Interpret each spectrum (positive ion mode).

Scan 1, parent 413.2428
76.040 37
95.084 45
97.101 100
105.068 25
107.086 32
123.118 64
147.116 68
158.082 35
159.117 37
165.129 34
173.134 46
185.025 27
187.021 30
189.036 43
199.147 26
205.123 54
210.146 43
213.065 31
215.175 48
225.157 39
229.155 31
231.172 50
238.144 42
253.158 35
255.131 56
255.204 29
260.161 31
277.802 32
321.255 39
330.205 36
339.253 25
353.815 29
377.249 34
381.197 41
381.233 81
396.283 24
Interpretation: Low-mass fragments fit 159.117 C12H15+, 107.086 C8H11+, 97.101 C7H13+, 76.040 C2H6NO2+.

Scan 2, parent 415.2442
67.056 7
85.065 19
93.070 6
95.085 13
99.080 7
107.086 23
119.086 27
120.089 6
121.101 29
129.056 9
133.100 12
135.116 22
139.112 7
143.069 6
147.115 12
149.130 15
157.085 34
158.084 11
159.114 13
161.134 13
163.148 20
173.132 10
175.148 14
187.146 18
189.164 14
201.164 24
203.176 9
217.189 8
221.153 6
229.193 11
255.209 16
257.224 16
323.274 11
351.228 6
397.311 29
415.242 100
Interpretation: Losses from the precursor: CH2O2 + H2O to 351.228. Low-mass fragments fit 173.132 C13H17+, 163.148 C12H19+, 121.101 C9H13+, 119.086 C9H11+, 107.086 C8H11+, 95.085 C7H11+, 93.070 C7H9+.

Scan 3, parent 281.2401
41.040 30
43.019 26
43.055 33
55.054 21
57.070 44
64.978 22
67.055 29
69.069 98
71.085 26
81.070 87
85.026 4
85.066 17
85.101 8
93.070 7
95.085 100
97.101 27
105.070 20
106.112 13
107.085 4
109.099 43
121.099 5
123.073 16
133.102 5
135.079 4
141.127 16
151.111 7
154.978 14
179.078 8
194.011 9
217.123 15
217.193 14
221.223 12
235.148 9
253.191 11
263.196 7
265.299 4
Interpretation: Low-mass fragments fit 81.070 C6H9+, 71.085 C5H11+, 69.069 C5H9+, 67.055 C5H7+, 57.070 C4H9+, 55.054 C4H7+, 43.019 C2H3O+.

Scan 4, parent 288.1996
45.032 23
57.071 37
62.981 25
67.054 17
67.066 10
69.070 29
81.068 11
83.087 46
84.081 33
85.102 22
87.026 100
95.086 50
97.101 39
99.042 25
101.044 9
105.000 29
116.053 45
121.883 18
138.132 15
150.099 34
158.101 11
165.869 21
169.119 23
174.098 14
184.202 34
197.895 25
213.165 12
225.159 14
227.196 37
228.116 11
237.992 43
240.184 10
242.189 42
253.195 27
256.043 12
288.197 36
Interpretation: Ion C15H30NO2S+, likely [M+H]+ of C15H29NO2S; structure open.

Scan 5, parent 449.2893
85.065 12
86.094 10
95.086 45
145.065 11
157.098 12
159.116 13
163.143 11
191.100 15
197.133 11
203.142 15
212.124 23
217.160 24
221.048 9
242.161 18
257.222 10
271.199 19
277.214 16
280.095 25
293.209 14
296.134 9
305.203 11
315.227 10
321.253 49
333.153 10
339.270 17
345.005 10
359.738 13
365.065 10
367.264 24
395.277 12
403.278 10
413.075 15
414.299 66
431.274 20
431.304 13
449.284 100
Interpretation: Low-mass fragments fit 163.143 C7H19N2O2+, 95.086 C7H11+.

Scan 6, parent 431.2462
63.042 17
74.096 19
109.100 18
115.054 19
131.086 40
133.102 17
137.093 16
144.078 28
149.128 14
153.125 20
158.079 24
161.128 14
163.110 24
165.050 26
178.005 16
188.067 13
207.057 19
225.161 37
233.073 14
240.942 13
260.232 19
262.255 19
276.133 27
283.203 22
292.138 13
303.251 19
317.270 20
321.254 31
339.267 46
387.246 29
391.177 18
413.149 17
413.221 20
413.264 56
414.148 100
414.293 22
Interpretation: Low-mass fragments fit 149.128 C6H17N2O2+, 133.102 C10H13+, 131.086 C10H11+, 115.054 C9H7+, 74.096 C4H12N+.

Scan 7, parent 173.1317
45.034 15
55.051 8
55.935 22
56.964 12
67.055 8 C5H7+
72.938 6
81.070 11 C6H9+ (C7H8 lost)
83.930 10
85.046 6
85.945 5
89.037 5
91.054 26 C7H7+ (C6H10 lost)
92.999 7
96.960 11
99.963 2
100.954 5
101.939 6
105.068 12
116.059 14
117.069 19 C9H9+ (C4H8 lost)
119.082 11
128.062 15
129.068 9
130.075 7
131.086 100 C10H11+ (C3H6 lost)
138.944 4
142.079 7
143.081 7
144.052 9
Interpretation: Best ion formula, uncertain: C13H17+. Estimated probability 0.85.

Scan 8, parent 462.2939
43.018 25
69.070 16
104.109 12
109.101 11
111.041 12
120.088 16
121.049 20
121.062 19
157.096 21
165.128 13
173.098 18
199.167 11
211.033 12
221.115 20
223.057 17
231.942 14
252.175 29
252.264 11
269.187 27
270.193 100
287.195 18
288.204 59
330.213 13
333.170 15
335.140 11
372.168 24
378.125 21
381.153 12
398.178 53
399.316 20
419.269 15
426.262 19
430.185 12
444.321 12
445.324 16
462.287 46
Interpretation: Low-mass fragments fit 165.128 C11H17O+, 109.101 C8H13+, 69.070 C5H9+, 43.018 C2H3O+.

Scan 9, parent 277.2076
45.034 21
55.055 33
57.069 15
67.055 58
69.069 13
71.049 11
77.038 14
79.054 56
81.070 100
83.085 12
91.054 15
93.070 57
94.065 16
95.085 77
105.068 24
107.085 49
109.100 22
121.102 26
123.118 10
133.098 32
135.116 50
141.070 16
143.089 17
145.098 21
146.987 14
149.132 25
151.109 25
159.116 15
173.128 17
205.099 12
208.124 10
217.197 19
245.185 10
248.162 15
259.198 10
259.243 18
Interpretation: Low-mass fragments fit 69.069 C5H9+, 67.055 C5H7+, 57.069 C4H9+, 55.055 C4H7+, 45.034 C2H5O+.

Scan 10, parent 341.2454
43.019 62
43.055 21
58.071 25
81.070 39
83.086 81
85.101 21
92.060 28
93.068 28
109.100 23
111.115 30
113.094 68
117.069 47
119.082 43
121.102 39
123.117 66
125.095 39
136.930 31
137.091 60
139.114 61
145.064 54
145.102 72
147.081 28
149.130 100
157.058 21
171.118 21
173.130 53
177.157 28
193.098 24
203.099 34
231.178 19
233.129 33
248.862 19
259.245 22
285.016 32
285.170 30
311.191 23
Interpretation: Low-mass fragments fit 145.102 C11H13+, 123.117 C9H15+, 121.102 C9H13+, 85.101 C6H13+, 83.086 C6H11+, 81.070 C6H9+, 43.055 C3H7+, 43.019 C2H3O+.

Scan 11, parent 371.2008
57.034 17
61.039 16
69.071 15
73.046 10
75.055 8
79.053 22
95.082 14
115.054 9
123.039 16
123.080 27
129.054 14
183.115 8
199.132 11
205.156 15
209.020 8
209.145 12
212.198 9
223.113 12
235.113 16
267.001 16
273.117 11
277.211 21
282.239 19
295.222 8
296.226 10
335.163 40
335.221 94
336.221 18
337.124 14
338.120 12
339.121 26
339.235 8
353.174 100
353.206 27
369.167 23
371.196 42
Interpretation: Low-mass fragments fit 115.054 C9H7+, 75.055 C2H7N2O+, 69.071 C5H9+, 57.034 C3H5O+.

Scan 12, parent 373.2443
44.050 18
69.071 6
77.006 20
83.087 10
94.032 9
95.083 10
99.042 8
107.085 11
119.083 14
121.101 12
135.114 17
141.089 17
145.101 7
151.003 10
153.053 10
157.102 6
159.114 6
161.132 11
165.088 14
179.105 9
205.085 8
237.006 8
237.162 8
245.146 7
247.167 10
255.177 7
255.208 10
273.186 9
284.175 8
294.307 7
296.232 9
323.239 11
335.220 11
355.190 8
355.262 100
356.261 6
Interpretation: Low-mass fragments fit 161.132 C12H17+, 157.102 C12H13+, 145.101 C11H13+, 121.101 C9H13+, 107.085 C8H11+, 69.071 C5H9+, 44.050 C2H6N+.

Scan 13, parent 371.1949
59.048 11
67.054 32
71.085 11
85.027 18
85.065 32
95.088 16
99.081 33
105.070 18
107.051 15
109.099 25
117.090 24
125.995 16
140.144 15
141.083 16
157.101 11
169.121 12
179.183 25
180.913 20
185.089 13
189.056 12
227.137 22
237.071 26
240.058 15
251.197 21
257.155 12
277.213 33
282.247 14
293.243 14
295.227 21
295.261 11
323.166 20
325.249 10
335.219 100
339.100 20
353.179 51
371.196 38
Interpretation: Losses from the precursor: HCl to 335.219. Low-mass fragments fit 157.101 C12H13+, 140.144 C9H18N+, 105.070 C8H9+, 99.081 C6H11O+, 85.065 C5H9O+, 71.085 C5H11+, 67.054 C5H7+, 59.048 C3H7O+.

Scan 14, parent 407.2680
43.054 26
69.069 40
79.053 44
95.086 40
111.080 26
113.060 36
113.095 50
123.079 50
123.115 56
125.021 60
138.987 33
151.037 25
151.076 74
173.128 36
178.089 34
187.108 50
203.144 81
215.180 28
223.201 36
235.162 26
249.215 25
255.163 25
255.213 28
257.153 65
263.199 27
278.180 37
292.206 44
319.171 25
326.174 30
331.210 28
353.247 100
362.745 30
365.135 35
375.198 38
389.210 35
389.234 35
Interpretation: Low-mass fragments fit 95.086 C7H11+, 69.069 C5H9+, 43.054 C3H7+.

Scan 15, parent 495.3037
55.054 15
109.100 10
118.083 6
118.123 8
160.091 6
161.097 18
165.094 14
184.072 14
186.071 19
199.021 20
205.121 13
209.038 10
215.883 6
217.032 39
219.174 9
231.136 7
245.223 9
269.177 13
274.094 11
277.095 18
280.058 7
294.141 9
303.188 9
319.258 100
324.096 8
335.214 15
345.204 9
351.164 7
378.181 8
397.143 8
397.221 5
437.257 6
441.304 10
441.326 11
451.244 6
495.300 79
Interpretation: Low-mass fragments fit 118.123 C6H16NO+, 55.054 C4H7+.

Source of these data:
Source: Homo sapiens
MS platform: 6545 Q-TOF LC/MS
Project: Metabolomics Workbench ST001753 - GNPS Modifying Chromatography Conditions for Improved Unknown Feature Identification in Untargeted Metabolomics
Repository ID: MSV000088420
